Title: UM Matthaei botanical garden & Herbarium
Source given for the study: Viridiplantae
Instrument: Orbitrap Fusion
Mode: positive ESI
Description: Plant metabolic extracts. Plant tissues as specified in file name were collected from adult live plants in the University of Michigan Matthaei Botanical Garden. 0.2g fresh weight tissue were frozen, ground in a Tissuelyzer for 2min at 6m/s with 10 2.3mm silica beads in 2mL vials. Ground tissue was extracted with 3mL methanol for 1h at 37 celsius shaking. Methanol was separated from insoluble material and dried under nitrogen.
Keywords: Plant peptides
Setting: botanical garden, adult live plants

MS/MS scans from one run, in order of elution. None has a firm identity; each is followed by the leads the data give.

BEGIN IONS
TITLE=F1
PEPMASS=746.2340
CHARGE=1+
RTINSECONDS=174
83.0497 17 C5H7O+
85.0289 67 C4H5O2+
111.0441 16 C6H7O2+
127.0389 59 C6H7O3+
141.0183 13 C6H5O4+
157.0496 10 C7H9O4+
171.0651 43 C8H11O4+
183.0281 9 C8H7O5+
201.0392 54 C8H9O6+
261.0603 100 C10H13O8+
END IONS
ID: Ion C28H44NO22+, likely [M+NH4]+ of C28H40O22; structure open. Confidence 0.84.

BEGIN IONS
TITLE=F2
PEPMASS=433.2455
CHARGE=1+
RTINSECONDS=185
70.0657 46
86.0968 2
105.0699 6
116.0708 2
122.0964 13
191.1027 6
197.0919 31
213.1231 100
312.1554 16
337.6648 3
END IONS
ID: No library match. No confident formula. Low-mass fragments fit 122.0964 C8H12N+, 105.0699 C8H9+.

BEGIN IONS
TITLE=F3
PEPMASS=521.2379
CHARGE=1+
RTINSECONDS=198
104.0530 27 C4H10NS+
133.0606 100 C4H9N2O3+
143.1175 46 C7H15N2O+
171.1125 52 C8H15N2O2+
191.0844 47 C7H15N2O2S+
219.0790 49
240.1337 48 C11H18N3O3+
258.1446 71 C11H20N3O4+
264.1004 44
351.1349 30
END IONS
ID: Ion formula probably C20H37N6O8S+. Confidence 0.58.

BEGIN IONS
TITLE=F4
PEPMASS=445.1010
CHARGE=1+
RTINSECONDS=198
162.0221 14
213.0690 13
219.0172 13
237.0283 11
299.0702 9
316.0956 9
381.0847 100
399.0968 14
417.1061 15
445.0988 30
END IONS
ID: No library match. Tentative formulas, best first: C16H21N4O9S+, score 0.10. Losses from the precursor: CO to 417.1061, CH2O2 to 399.0968, CH2O2 + H2O to 381.0847.

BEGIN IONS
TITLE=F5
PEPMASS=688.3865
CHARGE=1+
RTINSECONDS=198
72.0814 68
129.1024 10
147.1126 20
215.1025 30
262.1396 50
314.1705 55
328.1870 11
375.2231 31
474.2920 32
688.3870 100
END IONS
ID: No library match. No confident formula. Low-mass fragments fit 147.1126 C6H15N2O2+, 129.1024 C6H13N2O+.

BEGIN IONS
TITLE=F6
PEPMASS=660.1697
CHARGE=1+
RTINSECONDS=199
70.0293 4 C3H4NO+
145.0606 100 C5H9N2O3+
199.0714 7 C8H11N2O4+
211.0709 9 C9H11N2O4+
236.0371 5 C11H10NO3S+
264.0320 31 C12H10NO4S+
393.0742 11 C17H17N2O7S+
468.1068 4 C19H22N3O9S+
585.1358 7
660.1714 7 precursor
END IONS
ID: Ion formula probably C26H34N3O15S+. Confidence 0.68.
Chance of each structure for C26H33N3O15S [M+H]+: NC(CCC(=O)NC(CSc1c(C=CC(=O)OC2CC(O)(C(=O)O)CC(O)C2O)ccc(O)c1O)C(=O)NCC(=O)O)C(=O)O (in silico), p=0.06; NC(CCC(=O)NC(CSc1cc(C=CC(=O)OC2CC(O)(C(=O)O)CC(O)C2O)cc(O)c1O)C(=O)NCC(=O)O)C(=O)O (in silico), p=0.04; something else, p=0.90

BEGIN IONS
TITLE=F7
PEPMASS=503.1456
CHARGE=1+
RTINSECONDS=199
159.0587 4 C6H11N2OS+
184.0964 4
207.0791 4
261.1263 20 C11H21N2O3S+
323.1232 7 C15H19N2O6+
341.1338 12 C15H21N2O7+
343.1702 4
359.1034 3
387.1591 3
405.1683 100 C17H29N2O7S+ (H3PO4 lost)
END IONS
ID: Ion C17H32N2O11PS+, likely [M+H]+ of C17H31N2O11PS; structure open. Confidence 0.78.

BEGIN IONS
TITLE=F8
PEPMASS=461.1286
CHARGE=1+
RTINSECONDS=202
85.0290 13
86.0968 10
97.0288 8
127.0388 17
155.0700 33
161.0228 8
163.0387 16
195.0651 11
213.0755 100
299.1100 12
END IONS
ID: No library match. No confident formula. Low-mass fragments fit 155.0700 C8H11O3+, 127.0388 C6H7O3+, 97.0288 C5H5O2+, 86.0968 C5H12N+.

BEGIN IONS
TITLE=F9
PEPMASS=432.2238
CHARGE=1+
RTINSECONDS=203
72.0814 61 C4H10N+
122.0965 63 C8H12N+
127.0865 100 C6H11N2O+
130.0498 28 C5H8NO3+
147.0762 92 C5H11N2O3+
187.0862 43 C11H11N2O+
234.0758 39 C12H12NO4+
258.1598 66 C15H20N3O+
286.1544 64 C16H20N3O2+
333.1552 31 C16H21N4O4+ (C5H9NO lost)
END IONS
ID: Ion formula probably C21H30N5O5+. Confidence 0.83.

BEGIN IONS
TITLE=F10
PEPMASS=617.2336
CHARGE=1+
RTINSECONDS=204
72.0814 40 C4H10N+
115.0868 10 C5H11N2O+
231.0286 18 C12H7O5+
309.0756 32 C18H13O5+
311.0904 17 C18H15O5+
337.0702 43 C19H13O6+
355.0807 100 C19H15O7+
408.1436 34 C23H22NO6+
425.1699 71 C23H25N2O6+
617.2332 51 precursor
END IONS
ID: Ion formula probably C30H37N2O12+. Confidence 0.61.
Chance of each structure for C30H36N2O12 [M+H]+: COc1cc(C2Oc3c(O)cc(C=CC(=O)OC4CC(O)(C(=O)O)CC(O)C4O)cc3C2C(=O)NCCCCN)ccc1O (in silico), p=0.19; something else, p=0.81

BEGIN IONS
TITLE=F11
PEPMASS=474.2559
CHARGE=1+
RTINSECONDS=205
72.0813 100 C4H10N+
86.0967 28 C5H12N+
117.1023 27 C5H13N2O+
157.0976 12 C7H13N2O2+
185.1656 21 C10H21N2O+
186.1237 14 C8H16N3O2+
211.1075 24 C10H15N2O3+
213.1600 16 C11H21N2O2+
228.1338 53 C10H18N3O3+
270.1807 18 C13H24N3O3+
END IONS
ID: Ion C20H36N5O8+, likely [M+H]+ of C20H35N5O8; structure open. A better scan would help confirm this. Confidence 0.90.
Chance of each structure for C20H35N5O8 [M+H]+: CC(C)C(N)C(=O)NC(CCC(N)=O)C(=O)NC(CCC(=O)O)C(=O)NC(C(=O)O)C(C)C (in silico), p=0.13; CC(C)C(N)C(=O)NC(CCC(=O)O)C(=O)NC(CCC(N)=O)C(=O)NC(C(=O)O)C(C)C, p=0.05; something else, p=0.82

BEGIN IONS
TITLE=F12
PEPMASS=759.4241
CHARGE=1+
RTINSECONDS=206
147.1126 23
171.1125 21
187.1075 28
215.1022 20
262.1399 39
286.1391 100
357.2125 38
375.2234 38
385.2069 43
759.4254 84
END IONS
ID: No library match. No confident formula. Low-mass fragments fit 171.1125 C8H15N2O2+, 147.1126 C6H15N2O2+.

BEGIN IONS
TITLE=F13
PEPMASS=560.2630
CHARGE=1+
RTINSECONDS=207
143.0853 9 C11H11+
145.0605 12 C5H9N2O3+
157.1010 16 C12H13+
159.1166 24 C12H15+
199.1478 100 C15H19+
217.1583 94 C15H21O+
231.1198 6 C15H19S+
395.1990 8 C20H31N2O4S+
524.2416 9 C25H38N3O7S+ (2 H2O lost)
542.2527 9 C25H40N3O8S+ (H2O lost)
END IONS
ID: Ion formula probably C25H42N3O9S+. Confidence 0.66.

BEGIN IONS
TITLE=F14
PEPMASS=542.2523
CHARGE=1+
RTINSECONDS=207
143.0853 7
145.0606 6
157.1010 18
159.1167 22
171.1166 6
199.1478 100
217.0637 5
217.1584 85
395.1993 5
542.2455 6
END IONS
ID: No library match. Tentative formulas, best first: C25H40N3O8S+, score 0.29. Low-mass fragments fit 171.1166 C13H15+, 159.1167 C12H15+, 157.1010 C12H13+, 145.0606 C5H9N2O3+, 143.0853 C11H11+.

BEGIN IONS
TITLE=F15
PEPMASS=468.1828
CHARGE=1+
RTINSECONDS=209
131.0637 5 C5H11N2S+
140.0704 5 C7H10NO2+
149.0742 34 C5H13N2OS+
190.0535 4 C7H12NO3S+
217.1002 5
275.0874 8
294.0427 16 C5H16N3O7S2+
321.0934 12 C12H21N2O4S2+
338.1197 100 C12H24N3O4S2+
450.1722 27 C18H32N3O6S2+ (H2O lost)
END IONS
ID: Ion C18H34N3O7S2+, likely [M+H]+ of C18H33N3O7S2; structure open. Confidence 0.78.

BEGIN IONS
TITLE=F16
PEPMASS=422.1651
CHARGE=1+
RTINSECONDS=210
86.0972 6
120.0809 4
183.0650 100 C9H11O4+
225.0753 80 C11H13O5+
241.0651 3
241.0986 4
243.0869 5 C11H15O6+
255.1121 18
283.1073 21
301.1179 62
END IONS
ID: Ion C17H28NO11+, likely [M+NH4]+ of C17H24O11; structure open. Confidence 0.75.

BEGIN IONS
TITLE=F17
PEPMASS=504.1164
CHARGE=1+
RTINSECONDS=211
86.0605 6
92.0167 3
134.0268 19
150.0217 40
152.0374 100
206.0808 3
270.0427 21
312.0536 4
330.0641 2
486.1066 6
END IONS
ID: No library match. Tentative formulas, best first: C20H26NO12S+, score 0.44. Low-mass fragments fit 86.0605 C4H8NO+.

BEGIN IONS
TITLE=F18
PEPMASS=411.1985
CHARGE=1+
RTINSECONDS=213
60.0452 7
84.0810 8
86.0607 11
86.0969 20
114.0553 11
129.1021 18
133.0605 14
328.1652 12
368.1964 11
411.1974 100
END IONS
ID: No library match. No confident formula. Low-mass fragments fit 129.1021 C6H13N2O+, 114.0553 C5H8NO2+, 86.0969 C5H12N+, 84.0810 C5H10N+.

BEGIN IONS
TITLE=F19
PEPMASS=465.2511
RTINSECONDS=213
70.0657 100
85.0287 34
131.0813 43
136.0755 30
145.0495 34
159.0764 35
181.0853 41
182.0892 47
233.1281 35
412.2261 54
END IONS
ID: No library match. No confident formula. Low-mass fragments fit 159.0764 C6H11N2O3+, 145.0495 C6H9O4+, 136.0755 C8H10NO+, 131.0813 C5H11N2O2+, 85.0287 C4H5O2+.

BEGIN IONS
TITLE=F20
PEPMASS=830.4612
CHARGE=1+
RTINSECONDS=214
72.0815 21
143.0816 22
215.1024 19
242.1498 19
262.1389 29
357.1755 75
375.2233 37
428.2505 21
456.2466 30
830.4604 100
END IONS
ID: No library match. No confident formula. Low-mass fragments fit 143.0816 C6H11N2O2+.

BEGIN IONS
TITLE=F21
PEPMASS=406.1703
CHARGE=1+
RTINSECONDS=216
57.0342 27 C3H5O+
69.0340 17 C4H5O+
73.0290 96 C3H5O2+
85.0288 43 C4H5O2+
97.0287 62 C5H5O2+
115.0391 100 C5H7O3+
127.0390 30 C6H7O3+
133.0495 27 C5H9O4+
145.0494 70 C6H9O4+
163.0599 15 C6H11O5+
END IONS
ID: [M+NH4]+ of C17H24O10; a weak lead is OC1COC(OCC2OC(Oc3ccccc3)C(O)C(O)C2O)C(O)C1O or something close to it. Confidence 0.53.
Chance of each structure for C17H24O10 [M+NH4]+: OC1COC(OCC2OC(Oc3ccccc3)C(O)C(O)C2O)C(O)C1O, p=0.53; OCC1OC(Oc2ccccc2)C(O)C(O)C1OC1OCC(O)C(O)C1O, p=0.08; OCC1OC(OCC2OC(Oc3ccccc3)C(O)C(O)C2O)C(O)C1O, p=0.06; something else, p=0.33

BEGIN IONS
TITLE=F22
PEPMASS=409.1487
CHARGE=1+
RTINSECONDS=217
86.0969 5
107.0493 5 C7H7O+
140.0465 14 C7H8O3+•
155.0700 91 C8H11O3+
163.0387 51 C9H7O3+
167.0700 6 C9H11O3+
173.0804 5 C8H13O4+
195.0652 20 C10H11O4+
213.0754 100 C10H13O5+
234.1672 3
END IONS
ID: Ion formula probably C20H25O9+. Confidence 0.61.

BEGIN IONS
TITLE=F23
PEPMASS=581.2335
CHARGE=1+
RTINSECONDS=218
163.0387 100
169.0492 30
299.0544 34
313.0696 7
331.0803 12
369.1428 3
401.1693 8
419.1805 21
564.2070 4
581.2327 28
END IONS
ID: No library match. Tentative formulas, best first: C27H37N2O12+, score 0.76. If C27H37N2O12+: fragment formulas: 564.2070 C27H34NO12+, 419.1805 C21H27N2O7+, 331.0803 C17H15O7+, 313.0696 C17H13O6+, 299.0544 C16H11O6+, 169.0492 C8H9O4+, 163.0387 C9H7O3+. Losses from the precursor: C6H10O5 to 419.1805.

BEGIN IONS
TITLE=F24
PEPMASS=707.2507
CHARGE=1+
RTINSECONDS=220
90.1024 1
111.0750 1
217.1146 1
295.0591 2 C17H11O5+
323.0534 10 C16H12NaO6+
497.1084 2
545.2003 14 C26H34NaO11+
707.2505 100 precursor
END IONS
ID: [M+Na]+ of C32H44O16; a weak lead is Clemastanin B, COc1cc(CC2COC(c3ccc(OC4OC(CO)C(O)C(O)C4O)c(OC)c3)C2CO)ccc1OC1OC(CO)C(O)C(O)C1O or something close to it. Confidence 0.57.

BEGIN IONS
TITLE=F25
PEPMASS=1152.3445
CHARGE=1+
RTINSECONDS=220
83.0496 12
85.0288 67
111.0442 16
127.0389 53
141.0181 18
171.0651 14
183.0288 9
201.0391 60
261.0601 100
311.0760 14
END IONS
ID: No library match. No confident formula. Low-mass fragments fit 171.0651 C8H11O4+, 141.0181 C6H5O4+, 127.0389 C6H7O3+, 111.0442 C6H7O2+, 85.0288 C4H5O2+, 83.0496 C5H7O+.

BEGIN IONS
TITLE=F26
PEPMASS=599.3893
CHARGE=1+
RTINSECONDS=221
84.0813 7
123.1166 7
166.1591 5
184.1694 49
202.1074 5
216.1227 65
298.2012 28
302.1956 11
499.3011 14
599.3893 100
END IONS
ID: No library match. Tentative formulas, best first: C31H55N2O9+, score 0.62. If C31H55N2O9+: peaks explained: 499.3011 C25H43N2O8+, 302.1956 C15H28NO5+, 298.2012 C16H28NO4+, 216.1227 C10H18NO4+, 202.1074 C9H16NO4+, 184.1694 C11H22NO+, 166.1591 C11H20N+, 123.1166 C9H15+, 84.0813 C5H10N+.

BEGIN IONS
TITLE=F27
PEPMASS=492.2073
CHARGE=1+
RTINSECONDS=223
116.0708 29
120.0809 53
143.0815 12
181.0857 100 C10H13O3+
203.1024 30
207.1133 8
235.1073 19
290.1500 16
332.1606 10
377.1796 20 C17H29O9+
END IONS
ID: Ion formula probably C21H34NO12+. Confidence 0.66.

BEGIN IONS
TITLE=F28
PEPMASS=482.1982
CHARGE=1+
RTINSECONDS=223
83.0496 14 C5H7O+
131.0638 6 C5H11N2S+
149.0742 47 C5H13N2OS+
154.0861 5 C8H12NO2+
204.0688 5 C8H14NO3S+
261.1265 5
289.1039 6
335.1089 11 C13H23N2O4S2+
352.1355 100 C13H26N3O4S2+
464.1883 27 C19H34N3O6S2+ (H2O lost)
END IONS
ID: Ion C19H36N3O7S2+, likely [M+H]+ of C19H35N3O7S2; structure open. Confidence 0.88.

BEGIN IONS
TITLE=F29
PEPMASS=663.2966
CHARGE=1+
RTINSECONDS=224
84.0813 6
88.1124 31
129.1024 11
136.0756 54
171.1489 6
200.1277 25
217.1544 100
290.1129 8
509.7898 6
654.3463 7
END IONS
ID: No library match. No confident formula. Low-mass fragments fit 171.1489 C9H19N2O+, 136.0756 C8H10NO+, 129.1024 C6H13N2O+, 88.1124 C5H14N+.

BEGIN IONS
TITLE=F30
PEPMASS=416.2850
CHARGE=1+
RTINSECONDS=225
59.0499 8 C3H7O+
86.0968 18
89.0600 100 C4H9O2+
133.0858 100 C6H13O3+
177.1119 44 C8H17O4+
229.1178 6
237.1696 13 C11H25O5+
327.2017 6 C14H31O8+ (C4H11NO lost)
371.2267 60 C16H35O9+ (C2H7N lost)
416.2833 13 precursor
END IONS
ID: Ion C18H42NO9+, likely [M+NH4]+ of C18H38O9; structure open. Class: Organooxygen compounds. Confidence 0.81.
Chance of each structure for C18H38O9 [M+NH4]+: 3,6,9,12,15,18,21,24-octaoxahexacosan-1-ol, CCOCCOCCOCCOCCOCCOCCOCCOCCO, p=0.41; something else, p=0.59

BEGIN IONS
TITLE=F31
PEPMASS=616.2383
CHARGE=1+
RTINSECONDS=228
70.0656 4 C4H8N+
321.1133 10
323.1282 2 C20H19O4+
392.1846 3 C24H26NO4+
424.1754 10 C24H26NO6+
436.1749 52 C25H26NO6+
454.1844 20 C22H30O10+•
586.2256 5
598.2277 7 C31H36NO11+ (H2O lost)
616.2379 100 precursor
END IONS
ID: Ion formula probably C31H38NO12+. Confidence 0.83.

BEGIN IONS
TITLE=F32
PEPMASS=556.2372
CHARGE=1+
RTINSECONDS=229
131.0491 61 C9H7O+
137.0596 64 C8H9O2+
151.0752 26 C9H11O2+
161.0595 100 C10H9O2+
163.0750 73 C10H11O2+
175.0753 21 C11H11O2+
179.0702 41 C10H11O3+
187.0749 18 C12H11O2+
205.0858 16 C12H13O3+
311.1266 20
END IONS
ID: [M+NH4]+ of C26H34O12; a weak lead is COc1cc(C(OC2OC(CO)C(O)C(O)C2O)C(CO)Oc2ccc(C=CCO)cc2OC)ccc1O or something close to it. Confidence 0.53.
Chance of each structure for C26H34O12 [M+NH4]+: Citrusin A, COc1cc(C=CCO)ccc1OC(CO)C(O)c1ccc(OC2OC(CO)C(O)C(O)C2O)c(OC)c1, p=0.30; COc1ccc(C(OC2OC(CO)C(O)C(O)C2O)C(CO)Oc2ccc(C=CCO)cc2OC)cc1O, p=0.13; COc1cc(C(OC2OC(CO)C(O)C(O)C2O)C(CO)Oc2ccc(C=CCO)cc2OC)ccc1O, p=0.11; COc1cc(C(O)C(CO)Oc2ccc(C=CCOC3OC(CO)C(O)C(O)C3O)cc2OC)ccc1O, p=0.07; COc1cc(C(O)C(COC2OC(CO)C(O)C(O)C2O)Oc2ccc(C=CCO)cc2OC)ccc1O, p=0.07; something else, p=0.32

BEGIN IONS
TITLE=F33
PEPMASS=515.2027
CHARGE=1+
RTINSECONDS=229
120.0807 5 C8H10N+
295.0600 18 C17H11O5+
323.0544 71 C18H11O6+
323.1374 23 C16H21NO6+•
341.1493 6 C19H21N2O4+
432.1285 5 C21H22NO9+ (C5H9N lost)
469.1960 14 C25H29N2O7+ (CH2O2 lost)
472.1584 4
497.1924 9 C26H29N2O8+ (H2O lost)
515.2025 100 precursor
END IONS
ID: Ion formula probably C26H31N2O9+. A better scan would help confirm this. Confidence 0.52.

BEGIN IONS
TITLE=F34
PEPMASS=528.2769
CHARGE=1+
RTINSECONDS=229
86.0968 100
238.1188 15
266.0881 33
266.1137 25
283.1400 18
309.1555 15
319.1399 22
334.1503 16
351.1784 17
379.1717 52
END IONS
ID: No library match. No confident formula. Low-mass fragments fit 86.0968 C5H12N+.
